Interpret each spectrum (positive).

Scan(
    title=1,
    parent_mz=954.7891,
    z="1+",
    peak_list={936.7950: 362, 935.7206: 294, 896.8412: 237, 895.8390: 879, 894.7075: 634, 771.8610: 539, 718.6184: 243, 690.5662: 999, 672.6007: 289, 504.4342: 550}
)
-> Best ion formula, uncertain: C56H109NO8P+. It comes off at 1588 s.

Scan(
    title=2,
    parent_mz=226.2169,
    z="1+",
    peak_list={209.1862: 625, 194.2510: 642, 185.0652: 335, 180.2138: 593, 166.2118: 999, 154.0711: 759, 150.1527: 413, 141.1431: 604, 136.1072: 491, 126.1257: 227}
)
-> Best ion formula, uncertain: C14H28NO+. A better scan would help confirm this. Some main peaks are unassigned, so the spectrum may be mixed. It comes off at 1586 s.

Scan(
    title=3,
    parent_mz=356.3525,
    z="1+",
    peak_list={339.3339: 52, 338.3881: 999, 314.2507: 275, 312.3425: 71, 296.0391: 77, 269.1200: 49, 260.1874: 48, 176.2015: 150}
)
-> Best ion formula, uncertain: C22H46NO2+. Some main peaks are unassigned, so the spectrum may be mixed. It comes off at 1588 s.

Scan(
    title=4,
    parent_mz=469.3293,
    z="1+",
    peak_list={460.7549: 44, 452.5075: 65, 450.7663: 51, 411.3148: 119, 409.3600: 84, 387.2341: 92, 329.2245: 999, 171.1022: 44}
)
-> Best ion formula, uncertain: C28H46NaO4+. A better scan would help confirm this. It comes off at 1581 s.

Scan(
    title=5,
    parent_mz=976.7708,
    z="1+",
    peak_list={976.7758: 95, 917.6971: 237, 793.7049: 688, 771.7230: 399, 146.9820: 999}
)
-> A weak lead: PC 48:2, C56H108NO8P, [M+Na]+. It comes off at 1590 s.
Peaks:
- 976.7758: C56H108NNaO8P+ precursor
- 917.6971: C53H99NaO8P+
- 146.9820: C2H5NaO4P+

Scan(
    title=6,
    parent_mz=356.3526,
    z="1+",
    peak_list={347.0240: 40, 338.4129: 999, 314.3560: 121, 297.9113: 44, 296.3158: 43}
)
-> The ion is C22H46NO2+. Some main peaks are unassigned, so the spectrum may be mixed. It comes off at 1569 s.

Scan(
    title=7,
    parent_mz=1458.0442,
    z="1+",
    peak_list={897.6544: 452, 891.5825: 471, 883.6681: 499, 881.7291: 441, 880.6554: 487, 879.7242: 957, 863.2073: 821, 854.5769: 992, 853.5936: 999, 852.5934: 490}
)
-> Best ion formula, uncertain: C81H151O17P2+. Another ion of the same compound would help confirm this. Some main peaks are unassigned, so the spectrum may be mixed. It comes off at 1565 s.

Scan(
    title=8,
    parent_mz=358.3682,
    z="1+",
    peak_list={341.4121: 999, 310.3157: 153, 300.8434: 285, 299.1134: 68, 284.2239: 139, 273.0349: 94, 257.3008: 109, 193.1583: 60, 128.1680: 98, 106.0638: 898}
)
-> Best ion formula, uncertain: C22H48NO2+. It comes off at 1562 s.

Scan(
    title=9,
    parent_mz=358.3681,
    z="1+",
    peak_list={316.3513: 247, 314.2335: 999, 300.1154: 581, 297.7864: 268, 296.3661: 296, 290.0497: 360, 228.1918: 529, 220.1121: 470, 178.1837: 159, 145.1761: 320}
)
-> Best ion formula, uncertain: C22H48NO2+. It comes off at 1571 s.

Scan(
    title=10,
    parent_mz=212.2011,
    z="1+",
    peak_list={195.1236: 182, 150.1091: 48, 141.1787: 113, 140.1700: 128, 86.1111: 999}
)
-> Best ion formula, uncertain: C13H26NO+. Some main peaks are unassigned, so the spectrum may be mixed. It comes off at 1584 s.

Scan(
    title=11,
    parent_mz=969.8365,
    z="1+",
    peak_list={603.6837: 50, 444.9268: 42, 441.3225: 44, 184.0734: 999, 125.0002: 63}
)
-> A weak lead: SM 52:2;O3, C57H113N2O7P, [M+H]+. It comes off at 1584 s.
Peaks:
- 184.0734: C5H15NO4P+
- 125.0002: C2H6O4P+

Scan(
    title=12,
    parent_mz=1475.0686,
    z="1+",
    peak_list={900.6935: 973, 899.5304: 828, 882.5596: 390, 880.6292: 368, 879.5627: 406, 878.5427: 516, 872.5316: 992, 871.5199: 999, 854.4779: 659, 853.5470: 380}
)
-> Best ion formula, uncertain: C81H154NO17P2+. Some main peaks are unassigned, so the spectrum may be mixed. It comes off at 1560 s.

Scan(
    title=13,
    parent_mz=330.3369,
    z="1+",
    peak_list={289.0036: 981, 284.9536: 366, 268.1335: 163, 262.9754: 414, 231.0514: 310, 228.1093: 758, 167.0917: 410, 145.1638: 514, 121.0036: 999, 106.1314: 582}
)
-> Best ion formula, uncertain: C20H44NO2+. Some main peaks are unassigned, so the spectrum may be mixed. It comes off at 1564 s.

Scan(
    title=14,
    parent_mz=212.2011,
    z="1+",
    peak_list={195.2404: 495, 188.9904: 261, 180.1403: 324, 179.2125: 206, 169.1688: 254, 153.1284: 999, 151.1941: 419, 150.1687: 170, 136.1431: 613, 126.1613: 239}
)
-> Best ion formula, uncertain: C13H26NO+. Some main peaks are unassigned, so the spectrum may be mixed. It comes off at 1565 s.

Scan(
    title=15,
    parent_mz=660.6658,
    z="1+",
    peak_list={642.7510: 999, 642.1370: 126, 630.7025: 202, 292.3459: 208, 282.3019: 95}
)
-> The ion is C44H86NO2+. A better scan would help confirm this. Some main peaks are unassigned, so the spectrum may be mixed. It comes off at 1572 s.

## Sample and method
Source: Homo sapiens
Mass spectrometer: LTQ Orbitrap Velos
Preparation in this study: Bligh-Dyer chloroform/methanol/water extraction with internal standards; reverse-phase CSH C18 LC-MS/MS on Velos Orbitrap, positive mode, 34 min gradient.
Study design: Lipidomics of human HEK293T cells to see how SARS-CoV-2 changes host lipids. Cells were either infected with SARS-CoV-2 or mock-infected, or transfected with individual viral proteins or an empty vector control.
Treatment: viral protein NSP8 plasmid
Strain: HEK293T
Material: cells
Time: 48 h
Study: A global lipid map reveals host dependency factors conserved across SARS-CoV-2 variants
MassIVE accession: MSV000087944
